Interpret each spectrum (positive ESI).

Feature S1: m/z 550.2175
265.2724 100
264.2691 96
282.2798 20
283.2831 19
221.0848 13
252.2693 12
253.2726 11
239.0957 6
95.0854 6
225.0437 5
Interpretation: Likely siloxane background ion. A better scan would help confirm this. (p = 0.93). RT = 58.8 min

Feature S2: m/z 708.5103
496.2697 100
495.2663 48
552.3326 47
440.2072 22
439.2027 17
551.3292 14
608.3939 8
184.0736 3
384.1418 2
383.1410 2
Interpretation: Ranked ion formulas (unconfirmed): C37H76NO7P2+, score 0.34. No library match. RT = 58.8 min

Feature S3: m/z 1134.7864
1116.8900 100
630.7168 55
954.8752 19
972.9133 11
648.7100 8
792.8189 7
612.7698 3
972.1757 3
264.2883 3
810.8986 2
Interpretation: Best ion formula, uncertain: C60H112NO18+. A better scan would help confirm this. Some main peaks are unassigned, so the spectrum may be mixed. RT = 58.8 min

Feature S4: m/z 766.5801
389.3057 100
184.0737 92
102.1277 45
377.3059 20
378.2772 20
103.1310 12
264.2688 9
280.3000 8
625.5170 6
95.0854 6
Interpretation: Low-mass fragments fit 102.1277 C6H16N+, 95.0854 C7H11+. No confident formula. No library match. RT = 58.8 min

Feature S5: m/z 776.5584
392.3635 100
732.6540 41
385.3457 32 C27H45O+
184.0158 22 C7H7NO3P+
733.6444 18
758.6949 14
591.6816 8
634.6693 7
185.0078 5
635.7067 4
Interpretation: A weak lead: PE 40:5, C45H80NO8P, [M+H-H2O]+. (p = 0.51). RT = 58.9 min

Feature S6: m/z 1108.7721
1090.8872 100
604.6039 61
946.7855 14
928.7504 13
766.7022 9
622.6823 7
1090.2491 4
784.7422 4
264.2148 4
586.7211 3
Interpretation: Best ion formula, uncertain: C58H110NO18+. Some main peaks are unassigned, so the spectrum may be mixed. RT = 58.9 min

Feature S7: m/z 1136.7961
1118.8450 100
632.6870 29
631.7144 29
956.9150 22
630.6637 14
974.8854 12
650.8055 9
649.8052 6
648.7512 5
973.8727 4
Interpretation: Best ion formula, uncertain: C60H112NO18+. The selected precursor is its M+2 isotope peak. RT = 58.9 min

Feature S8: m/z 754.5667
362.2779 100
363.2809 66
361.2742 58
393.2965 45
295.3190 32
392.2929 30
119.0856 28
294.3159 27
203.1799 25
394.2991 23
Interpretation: Low-mass fragments fit 119.0856 C9H11+. No confident formula. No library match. RT = 59.0 min

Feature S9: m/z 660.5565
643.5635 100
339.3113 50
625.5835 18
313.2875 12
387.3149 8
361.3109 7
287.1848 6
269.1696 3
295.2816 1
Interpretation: Best ion formula, uncertain: C41H74NO5+. A better scan would help confirm this. Some main peaks are unassigned, so the spectrum may be mixed. RT = 59.1 min

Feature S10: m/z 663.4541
495.2665 100 C30H40O4P+ (loss of C12H24)
551.3298 73 C34H48O4P+ (loss of C8H16)
607.3923 21 C38H56O4P+ (loss of C4H8)
439.2039 13 C26H32O4P+
663.4548 2 C42H64O4P+ (precursor)
Interpretation: Likely Tris(2,4-di-tert-butylphenyl)phosphate, CC(C)(C)c1ccc(OP(=O)(Oc2ccc(C(C)(C)C)cc2C(C)(C)C)Oc2ccc(C(C)(C)C)cc2C(C)(C)C)c(C(C)(C)C)c1 (C42H63O4P, [M+H]+). Class: Organic phosphoric acids and derivatives. (p = 0.80). RT = 59.6 min.
Possible structures for C42H63O4P [M+H]+ (probability): Tris(2,4-di-tert-butylphenyl)phosphate, CC(C)(C)c1ccc(OP(=O)(Oc2ccc(C(C)(C)C)cc2C(C)(C)C)Oc2ccc(C(C)(C)C)cc2C(C)(C)C)c(C(C)(C)C)c1, p=80% | tris(3,5-ditert-butylphenyl) phosphate, CC(C)(C)c1cc(OP(=O)(Oc2cc(C(C)(C)C)cc(C(C)(C)C)c2)Oc2cc(C(C)(C)C)cc(C(C)(C)C)c2)cc(C(C)(C)C)c1, p=4% | not listed, p=16%

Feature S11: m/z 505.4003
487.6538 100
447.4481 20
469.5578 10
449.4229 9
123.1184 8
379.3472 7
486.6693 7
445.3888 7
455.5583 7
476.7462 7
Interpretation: Best ion formula, uncertain: C30H53N2O4+. A better scan would help confirm this. Some main peaks are unassigned, so the spectrum may be mixed. RT = 59.8 min

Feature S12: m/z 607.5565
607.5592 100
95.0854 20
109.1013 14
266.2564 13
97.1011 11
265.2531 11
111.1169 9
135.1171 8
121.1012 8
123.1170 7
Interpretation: Low-mass fragments fit 135.1171 C10H15+, 123.1170 C9H15+, 121.1012 C9H13+, 111.1169 C8H15+, 109.1013 C8H13+, 97.1011 C7H13+, 95.0854 C7H11+. No confident formula. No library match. RT = 59.8 min

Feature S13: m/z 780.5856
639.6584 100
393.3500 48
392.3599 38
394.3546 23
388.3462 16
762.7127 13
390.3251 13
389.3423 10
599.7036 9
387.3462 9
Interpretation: Best ion formula, uncertain: C45H81NO7P+. The selected precursor is its M+2 isotope peak. RT = 60.0 min

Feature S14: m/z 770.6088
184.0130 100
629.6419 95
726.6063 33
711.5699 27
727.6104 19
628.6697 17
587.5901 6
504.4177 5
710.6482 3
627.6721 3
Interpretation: Best ion formula, uncertain: C44H85NO7P+. A better scan would help confirm this. RT = 60.0 min

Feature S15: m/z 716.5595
378.2801 100 C26H36NO+
392.3172 27 C24H42NO3+
339.2789 26
698.6271 16
325.2549 5
364.2689 3
575.5375 2
404.3922 1
184.0214 1
390.3310 1
Interpretation: Best ion formula, uncertain: C40H79NO7P+. (p = 0.61). RT = 60.0 min

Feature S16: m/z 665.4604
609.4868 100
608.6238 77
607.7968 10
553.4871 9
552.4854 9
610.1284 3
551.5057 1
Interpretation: Best ion formula, uncertain: C42H64O4P+. The selected precursor is its M+2 isotope peak. RT = 60.1 min

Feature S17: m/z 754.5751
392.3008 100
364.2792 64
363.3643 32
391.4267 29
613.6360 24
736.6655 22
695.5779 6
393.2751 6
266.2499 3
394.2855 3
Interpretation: Ion formula C43H81NO7P+; adduct and structure open. A better scan would help confirm this. RT = 60.2 min

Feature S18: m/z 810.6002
750.6016 100
183.9558 94
751.5629 39 C44H80O7P+ (loss of C2H5NO)
626.5974 17 C43H78O2+•
669.6564 16
749.6516 12
627.5696 8 C42H75O3+ (loss of C4H10NO5P)
629.6672 6
648.6948 4
625.6182 4
Interpretation: Best ion formula, uncertain: C46H85NO8P+. (p = 0.77). RT = 60.5 min

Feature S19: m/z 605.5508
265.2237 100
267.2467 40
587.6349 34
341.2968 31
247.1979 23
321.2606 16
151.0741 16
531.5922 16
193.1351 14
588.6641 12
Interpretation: Ion formula C39H73O4+; adduct and structure open. A better scan would help confirm this. Some main peaks are unassigned, so the spectrum may be mixed. RT = 60.5 min

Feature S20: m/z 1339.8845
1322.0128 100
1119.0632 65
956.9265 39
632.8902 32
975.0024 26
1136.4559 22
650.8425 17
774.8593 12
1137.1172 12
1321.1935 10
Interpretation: Best ion formula, uncertain: C68H127N2O23+. This ion alone may not settle the call. Some main peaks are unassigned, so the spectrum may be mixed. RT = 60.6 min

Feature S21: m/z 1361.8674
1361.8661 100 C68H126N2NaO23+ (precursor)
996.7330 87
997.7365 37
1158.7874 25 C60H113NNaO18+
1159.7892 12
388.1224 9
730.2411 3
226.0693 3
834.6816 2
712.2291 1
Interpretation: Ion C68H126N2NaO23+, likely [M+Na]+ of C68H126N2O23; structure open. (p = 0.85). RT = 60.6 min.
Possible structures for C68H126N2O23 [M+Na]+ (probability): Gb4Cer d18:1/24:0, CCCCCCCCCCCCCC=CC(O)C(COC1OC(CO)C(OC2OC(CO)C(OC3OC(CO)C(O)C(OC4OC(CO)C(O)C(O)C4NC(C)=O)C3O)C(O)C2O)C(O)C1O)NC(=O)CCCCCCCCCCCCCCCCCCCCCCC, p=12% | not listed, p=88%

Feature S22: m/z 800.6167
183.9922 100 C7H5O4P+•
659.6945 14
757.6231 11
658.6954 6
740.4930 3
184.9823 2
536.5164 1
657.6368 1
677.6920 1
Interpretation: Best ion formula, uncertain: C45H87NO8P+. Class: Glycerophospholipids. (p = 0.78). RT = 60.7 min

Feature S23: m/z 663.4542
495.2663 100 C30H40O4P+ (loss of C12H24)
551.3295 79 C34H48O4P+ (loss of C8H16)
607.3920 29 C38H56O4P+ (loss of C4H8)
439.2036 14 C26H32O4P+
663.4544 5 C42H64O4P+ (precursor)
Interpretation: Likely Tris(2,4-di-tert-butylphenyl)phosphate, CC(C)(C)c1ccc(OP(=O)(Oc2ccc(C(C)(C)C)cc2C(C)(C)C)Oc2ccc(C(C)(C)C)cc2C(C)(C)C)c(C(C)(C)C)c1 (C42H63O4P, [M+H]+). Class: Organic phosphoric acids and derivatives. (p = 0.80). RT = 60.7 min.
Possible structures for C42H63O4P [M+H]+ (probability): Tris(2,4-di-tert-butylphenyl)phosphate, CC(C)(C)c1ccc(OP(=O)(Oc2ccc(C(C)(C)C)cc2C(C)(C)C)Oc2ccc(C(C)(C)C)cc2C(C)(C)C)c(C(C)(C)C)c1, p=80% | tris(3,5-ditert-butylphenyl) phosphate, CC(C)(C)c1cc(OP(=O)(Oc2cc(C(C)(C)C)cc(C(C)(C)C)c2)Oc2cc(C(C)(C)C)cc(C(C)(C)C)c2)cc(C(C)(C)C)c1, p=4% | not listed, p=16%

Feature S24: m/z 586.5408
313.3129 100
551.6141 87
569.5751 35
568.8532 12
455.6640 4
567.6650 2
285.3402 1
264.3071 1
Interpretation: Best ion formula, uncertain: C35H72NO5+. A better scan would help confirm this. Some main peaks are unassigned, so the spectrum may be mixed. RT = 60.9 min

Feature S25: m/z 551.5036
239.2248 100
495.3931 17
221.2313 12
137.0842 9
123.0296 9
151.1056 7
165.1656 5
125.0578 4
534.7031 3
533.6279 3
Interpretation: Ion formula C35H67O4+; adduct and structure open. A better scan would help confirm this. Some main peaks are unassigned, so the spectrum may be mixed. RT = 60.9 min

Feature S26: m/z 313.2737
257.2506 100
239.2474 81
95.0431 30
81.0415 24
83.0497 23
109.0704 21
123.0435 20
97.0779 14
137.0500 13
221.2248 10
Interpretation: Best ion formula, uncertain: C19H37O3+. A better scan would help confirm this. Some main peaks are unassigned, so the spectrum may be mixed. RT = 60.9 min

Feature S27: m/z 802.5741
184.0738 100
164.0087 37 C2H8NNaO4P+
120.9663 34
661.5540 25
759.5304 24 C43H77NaO7P+ (loss of C2H5N)
491.2541 22 C25H41NaO6P+
307.3000 20 C21H39O+
185.0773 19
639.5733 7 C43H75O3+ (loss of C2H7NNaO4P)
445.2699 7
Interpretation: Best ion formula, uncertain: C45H82NNaO7P+. Class: Glycerophospholipids. (p = 0.88). RT = 61.1 min

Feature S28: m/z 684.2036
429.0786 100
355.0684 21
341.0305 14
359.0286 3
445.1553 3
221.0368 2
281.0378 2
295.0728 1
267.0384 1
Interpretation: Likely siloxane background ion. A better scan would help confirm this. (p = 0.93). RT = 61.1 min

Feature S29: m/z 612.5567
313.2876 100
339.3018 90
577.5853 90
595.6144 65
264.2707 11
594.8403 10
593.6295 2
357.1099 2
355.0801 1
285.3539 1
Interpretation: Best ion formula, uncertain: C37H74NO5+. Some main peaks are unassigned, so the spectrum may be mixed. RT = 61.2 min

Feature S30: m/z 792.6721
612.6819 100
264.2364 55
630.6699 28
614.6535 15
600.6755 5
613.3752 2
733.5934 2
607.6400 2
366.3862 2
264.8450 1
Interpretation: Ion formula C48H90NO7+; adduct and structure open. A better scan would help confirm this. RT = 61.2 min

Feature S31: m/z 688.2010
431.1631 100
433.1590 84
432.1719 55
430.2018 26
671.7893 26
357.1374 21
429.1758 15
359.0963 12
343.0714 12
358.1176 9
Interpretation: Ranked ion formulas (unconfirmed): C34H35NNaO13+, score 0.14. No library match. RT = 61.2 min

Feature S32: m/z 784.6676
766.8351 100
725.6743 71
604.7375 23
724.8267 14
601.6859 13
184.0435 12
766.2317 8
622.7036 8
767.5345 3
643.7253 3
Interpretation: Ion formula C46H90NO8+; adduct and structure open. A better scan would help confirm this. Some main peaks are unassigned, so the spectrum may be mixed. RT = 61.3 min

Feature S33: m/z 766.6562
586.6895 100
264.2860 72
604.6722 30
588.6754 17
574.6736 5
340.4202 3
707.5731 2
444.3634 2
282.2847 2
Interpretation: Ion formula C46H88NO7+; adduct and structure open. A better scan would help confirm this. Some main peaks are unassigned, so the spectrum may be mixed. RT = 61.3 min

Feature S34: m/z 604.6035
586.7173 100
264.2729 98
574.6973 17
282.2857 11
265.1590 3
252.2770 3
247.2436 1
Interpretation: Best ion formula, uncertain: C40H78NO2+. Some main peaks are unassigned, so the spectrum may be mixed. RT = 61.3 min

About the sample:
Sample origin: Homo sapiens
Mass spectrometer: LTQ Orbitrap Velos
Sample: material: primary lung fibroblasts; method: lipidomics LC-MS/MS, positive mode, HSS T3, LTQ Orbitrap Velos; treatment: icMERS-CoV infection; time: 24 h
Data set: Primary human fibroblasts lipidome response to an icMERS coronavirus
